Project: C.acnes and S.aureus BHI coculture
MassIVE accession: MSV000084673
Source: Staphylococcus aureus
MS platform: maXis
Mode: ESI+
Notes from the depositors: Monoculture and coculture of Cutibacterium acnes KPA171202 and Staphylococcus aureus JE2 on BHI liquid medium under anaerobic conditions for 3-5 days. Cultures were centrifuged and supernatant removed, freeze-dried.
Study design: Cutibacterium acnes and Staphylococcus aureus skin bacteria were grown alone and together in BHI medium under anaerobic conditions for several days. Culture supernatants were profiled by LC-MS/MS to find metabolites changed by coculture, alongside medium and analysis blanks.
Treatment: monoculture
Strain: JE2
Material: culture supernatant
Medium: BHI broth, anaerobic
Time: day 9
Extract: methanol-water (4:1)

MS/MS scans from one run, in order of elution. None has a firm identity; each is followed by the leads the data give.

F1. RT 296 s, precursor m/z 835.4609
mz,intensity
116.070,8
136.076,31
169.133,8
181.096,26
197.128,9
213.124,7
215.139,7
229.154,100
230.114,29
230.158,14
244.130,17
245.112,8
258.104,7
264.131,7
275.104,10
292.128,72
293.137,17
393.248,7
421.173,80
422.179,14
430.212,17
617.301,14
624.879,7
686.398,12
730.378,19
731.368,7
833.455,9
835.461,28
Fragments with one fitting formula: 169.133 C9H17N2O+, 116.070 C5H10NO2+. No formula scored well. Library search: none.

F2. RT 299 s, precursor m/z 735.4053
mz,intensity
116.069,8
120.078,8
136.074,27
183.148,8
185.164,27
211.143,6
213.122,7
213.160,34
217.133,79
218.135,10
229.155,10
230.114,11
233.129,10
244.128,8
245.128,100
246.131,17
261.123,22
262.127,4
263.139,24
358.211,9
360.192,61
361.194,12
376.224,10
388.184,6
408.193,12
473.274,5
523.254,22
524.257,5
Tentatively CC(C)CC(N)C(=O)NC(C(=O)NC(Cc1ccc(O)cc1)C(=O)N1CCCC1C(=O)NC(Cc1ccccc1)C(=O)N1CCCC1C(=O)O)C(C)C or a related isomer (C39H54N6O8, [M+H]+). Likely class: Polypeptides. (p = 0.52).
Chance of each structure for C39H54N6O8 [M+H]+: CC(C)CC(N)C(=O)NC(C(=O)NC(Cc1ccc(O)cc1)C(=O)N1CCCC1C(=O)NC(Cc1ccccc1)C(=O)N1CCCC1C(=O)O)C(C)C: 38%; CCC(C)C(NC(=O)C(N)C(C)C)C(=O)NC(Cc1ccc(O)cc1)C(=O)N1CCCC1C(=O)NC(Cc1ccccc1)C(=O)N1CCCC1C(=O)O (in silico): 3%; other: 59%

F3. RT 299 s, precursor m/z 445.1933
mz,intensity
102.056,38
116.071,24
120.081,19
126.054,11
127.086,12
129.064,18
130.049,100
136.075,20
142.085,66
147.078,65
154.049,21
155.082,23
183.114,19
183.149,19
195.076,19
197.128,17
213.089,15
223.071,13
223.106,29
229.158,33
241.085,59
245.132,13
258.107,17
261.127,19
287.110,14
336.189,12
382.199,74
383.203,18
Fragments with one fitting formula: 136.075 C8H10NO+, 130.049 C5H8NO3+, 116.071 C5H10NO2+. Commonly read as 136.075 (tyrosine immonium), though other structures fit. No formula scored well. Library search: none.

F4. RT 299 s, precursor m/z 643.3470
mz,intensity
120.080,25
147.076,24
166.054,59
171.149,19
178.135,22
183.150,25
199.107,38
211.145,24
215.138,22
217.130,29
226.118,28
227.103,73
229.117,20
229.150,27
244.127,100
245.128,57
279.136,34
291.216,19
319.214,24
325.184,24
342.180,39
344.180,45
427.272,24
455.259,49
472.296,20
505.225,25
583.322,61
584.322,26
Fragments with one fitting formula: 171.149 C9H19N2O+, 147.076 C5H11N2O3+, 120.080 C8H10N+. Commonly read as 120.080 (phenylalanine immonium), though other structures fit. No formula scored well. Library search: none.

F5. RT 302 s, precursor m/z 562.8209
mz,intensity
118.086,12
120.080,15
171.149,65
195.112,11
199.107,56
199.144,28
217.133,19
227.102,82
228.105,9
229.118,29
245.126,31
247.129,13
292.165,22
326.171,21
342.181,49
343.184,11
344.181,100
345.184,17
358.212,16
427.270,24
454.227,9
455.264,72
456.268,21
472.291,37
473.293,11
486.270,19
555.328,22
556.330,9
Fragments with one fitting formula: 171.149 C9H19N2O+, 120.080 C8H10N+, 118.086 C5H12NO2+. No formula scored well. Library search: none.

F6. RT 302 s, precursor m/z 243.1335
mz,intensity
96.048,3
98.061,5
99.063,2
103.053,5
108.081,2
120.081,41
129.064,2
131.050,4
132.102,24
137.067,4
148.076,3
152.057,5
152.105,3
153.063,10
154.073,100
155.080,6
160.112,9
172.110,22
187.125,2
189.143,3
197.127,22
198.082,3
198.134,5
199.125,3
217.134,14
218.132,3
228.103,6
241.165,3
Losses from the precursor: CH2O2 to 197.127. C11H19N2O4+; most likely C11H18N2O4 as [M+H]+. No structure assigned. Likely class: Carboxylic acids and derivatives. This scan alone may not settle the call. (p = 0.79).
Chance of each structure for C11H18N2O4 [M+H]+: Pyroglutamylleucine, CC(C)CC(NC(=O)C1CCC(=O)N1)C(=O)O: 7%; PyroglutamylIsoleucine, CCC(C)C(NC(=O)C1CCC(=O)N1)C(=O)O: 7%; other: 86%

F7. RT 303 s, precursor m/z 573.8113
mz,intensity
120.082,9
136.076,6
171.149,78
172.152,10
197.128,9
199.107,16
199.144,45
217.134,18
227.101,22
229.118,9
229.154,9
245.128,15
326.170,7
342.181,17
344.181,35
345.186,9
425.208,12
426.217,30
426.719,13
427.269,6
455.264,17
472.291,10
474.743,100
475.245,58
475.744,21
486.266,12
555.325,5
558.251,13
Fragments with one fitting formula: 171.149 C9H19N2O+, 136.076 C8H10NO+. No formula scored well. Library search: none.

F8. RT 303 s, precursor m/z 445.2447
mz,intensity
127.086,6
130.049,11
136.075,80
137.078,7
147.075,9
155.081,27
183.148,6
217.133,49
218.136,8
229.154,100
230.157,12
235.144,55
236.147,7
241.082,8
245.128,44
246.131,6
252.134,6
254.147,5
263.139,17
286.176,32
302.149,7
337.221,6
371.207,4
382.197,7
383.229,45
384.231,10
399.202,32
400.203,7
Losses from the precursor: C2H6O to 399.202. Fragments with one fitting formula: 155.081 C7H11N2O2+, 136.075 C8H10NO+, 130.049 C5H8NO3+. Commonly read as 136.075 (tyrosine immonium), though other structures fit. No formula scored well. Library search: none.

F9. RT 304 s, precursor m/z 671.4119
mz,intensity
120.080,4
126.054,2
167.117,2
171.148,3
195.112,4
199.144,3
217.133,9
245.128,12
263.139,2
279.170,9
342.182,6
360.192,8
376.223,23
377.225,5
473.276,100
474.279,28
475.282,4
Tentatively CC(C)CC(NC(=O)C(Cc1ccccc1)NC(=O)C1CCCN1C(=O)C1CCCN1C(=O)C(NC(=O)C(N)C(C)C)C(C)C)C(=O)O or a related isomer (C35H54N6O7, [M+H]+). Likely class: Polypeptides. (p = 0.58).
Chance of each structure for C35H54N6O7 [M+H]+: CC(C)CC(NC(=O)C(Cc1ccccc1)NC(=O)C1CCCN1C(=O)C1CCCN1C(=O)C(NC(=O)C(N)C(C)C)C(C)C)C(=O)O: 58%; CCC(C)C(NC(=O)C(Cc1ccccc1)NC(=O)C1CCCN1C(=O)C1CCCN1C(=O)C(NC(=O)C(N)C(C)C)C(C)C)C(=O)O (in silico): 5%; other: 37%

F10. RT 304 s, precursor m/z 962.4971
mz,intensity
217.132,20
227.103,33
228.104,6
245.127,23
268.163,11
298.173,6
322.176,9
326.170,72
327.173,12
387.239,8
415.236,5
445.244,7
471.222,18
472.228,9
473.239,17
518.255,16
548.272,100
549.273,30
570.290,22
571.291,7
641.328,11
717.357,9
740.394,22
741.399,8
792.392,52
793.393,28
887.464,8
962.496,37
C48H68N9O12+; most likely C48H67N9O12 as [M+H]+. No structure assigned. Likely class: Carboxylic acids and derivatives. (p = 0.84).
Chance of each structure for C48H67N9O12 [M+H]+: CC(NC(=O)C(N)C(C)C)C(=O)N1CCCC1C(=O)NC(Cc1ccccc1)C(=O)N1CCCC1C(=O)NC(CCC(=O)O)C(=O)NC(C(=O)NC(Cc1ccccc1)C(=O)NCC(=O)O)C(C)C (in silico): 14%; other: 86%

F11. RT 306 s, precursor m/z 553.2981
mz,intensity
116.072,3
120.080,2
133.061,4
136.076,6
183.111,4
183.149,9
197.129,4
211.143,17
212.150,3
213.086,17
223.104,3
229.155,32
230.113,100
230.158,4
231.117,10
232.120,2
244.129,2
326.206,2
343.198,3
Ion formula probably C25H41N6O8+. (p = 0.74)

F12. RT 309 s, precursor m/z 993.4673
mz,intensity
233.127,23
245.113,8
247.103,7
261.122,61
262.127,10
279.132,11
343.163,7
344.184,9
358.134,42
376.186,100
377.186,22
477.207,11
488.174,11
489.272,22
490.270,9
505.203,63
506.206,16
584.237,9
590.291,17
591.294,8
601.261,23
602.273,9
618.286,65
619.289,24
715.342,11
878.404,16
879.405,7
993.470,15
C47H65N10O14+; most likely C47H64N10O14 as [M+H]+. No structure assigned. (p = 0.81)

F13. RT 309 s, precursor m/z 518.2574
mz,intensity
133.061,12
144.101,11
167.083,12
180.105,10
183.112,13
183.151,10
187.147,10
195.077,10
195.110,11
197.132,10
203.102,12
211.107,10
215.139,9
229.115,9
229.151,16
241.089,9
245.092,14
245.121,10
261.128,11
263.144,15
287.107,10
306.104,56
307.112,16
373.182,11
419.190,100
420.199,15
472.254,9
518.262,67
Fragments with one fitting formula: 144.101 C7H14NO2+. No formula scored well. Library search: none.

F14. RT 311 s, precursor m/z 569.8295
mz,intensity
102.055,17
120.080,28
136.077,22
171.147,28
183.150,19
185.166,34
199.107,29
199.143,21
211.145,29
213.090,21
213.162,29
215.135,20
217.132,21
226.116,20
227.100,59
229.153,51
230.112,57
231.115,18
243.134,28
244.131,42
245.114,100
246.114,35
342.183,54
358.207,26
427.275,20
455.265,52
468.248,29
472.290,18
Fragments with one fitting formula: 120.080 C8H10N+, 102.055 C4H8NO2+. Commonly read as 120.080 (phenylalanine immonium), though other structures fit. No formula scored well. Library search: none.

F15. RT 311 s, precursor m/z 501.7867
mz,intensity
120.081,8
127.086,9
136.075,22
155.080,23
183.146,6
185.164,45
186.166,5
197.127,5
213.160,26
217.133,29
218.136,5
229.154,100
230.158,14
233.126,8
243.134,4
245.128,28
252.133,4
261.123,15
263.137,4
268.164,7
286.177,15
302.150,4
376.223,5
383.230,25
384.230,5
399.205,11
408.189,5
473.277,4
Fragments with one fitting formula: 136.075 C8H10NO+, 120.081 C8H10N+. Commonly read as 136.075 (tyrosine immonium), though other structures fit. No formula scored well. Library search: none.

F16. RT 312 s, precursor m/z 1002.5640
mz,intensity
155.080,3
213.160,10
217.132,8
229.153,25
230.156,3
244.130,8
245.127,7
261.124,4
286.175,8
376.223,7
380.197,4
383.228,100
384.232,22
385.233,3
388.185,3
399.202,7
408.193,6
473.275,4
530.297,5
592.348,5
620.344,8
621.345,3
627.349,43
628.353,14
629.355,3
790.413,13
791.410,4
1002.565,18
C52H76N9O11+; most likely C52H75N9O11 as [M+H]+. No structure assigned. (p = 0.88)

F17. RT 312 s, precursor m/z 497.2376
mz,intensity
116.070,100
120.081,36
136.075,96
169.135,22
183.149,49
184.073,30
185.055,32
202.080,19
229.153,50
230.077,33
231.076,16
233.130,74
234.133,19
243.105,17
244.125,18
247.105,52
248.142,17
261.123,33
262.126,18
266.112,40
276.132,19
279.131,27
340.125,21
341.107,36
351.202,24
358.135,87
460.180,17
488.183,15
Fragments with one fitting formula: 136.075 C8H10NO+, 116.070 C5H10NO2+. Commonly read as 136.075 (tyrosine immonium), though other structures fit. No formula scored well. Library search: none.

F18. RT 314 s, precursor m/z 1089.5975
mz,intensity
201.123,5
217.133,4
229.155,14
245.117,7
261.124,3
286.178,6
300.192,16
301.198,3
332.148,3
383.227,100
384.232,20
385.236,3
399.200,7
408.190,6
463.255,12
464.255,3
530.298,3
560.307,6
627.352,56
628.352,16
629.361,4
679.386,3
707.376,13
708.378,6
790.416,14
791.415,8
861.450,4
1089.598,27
Tentatively CCC(C)C(NC(=O)C1CCCN1C(=O)CNC(=O)C1CCCN1C(=O)C(Cc1ccccc1)NC(=O)C1CCCN1C(=O)C(Cc1ccc(O)cc1)NC(=O)C(NC(=O)C(CC(C)C)NC(=O)C(N)CO)C(C)C)C(=O)O or a related isomer (C55H80N10O13, [M+H]+). Likely class: Polypeptides. (p = 0.50).
Chance of each structure for C55H80N10O13 [M+H]+: CCC(C)C(NC(=O)C1CCCN1C(=O)CNC(=O)C1CCCN1C(=O)C(Cc1ccccc1)NC(=O)C1CCCN1C(=O)C(Cc1ccc(O)cc1)NC(=O)C(NC(=O)C(CC(C)C)NC(=O)C(N)CO)C(C)C)C(=O)O: 50%; other: 50%

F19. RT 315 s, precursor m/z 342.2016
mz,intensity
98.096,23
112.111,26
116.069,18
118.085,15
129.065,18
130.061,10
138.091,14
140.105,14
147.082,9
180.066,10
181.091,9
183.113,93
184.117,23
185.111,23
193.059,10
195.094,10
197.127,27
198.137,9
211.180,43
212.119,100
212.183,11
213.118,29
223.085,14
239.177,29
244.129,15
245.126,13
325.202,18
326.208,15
C16H28N3O5+; most likely C16H27N3O5 as [M+H]+. No structure assigned. (p = 0.79)
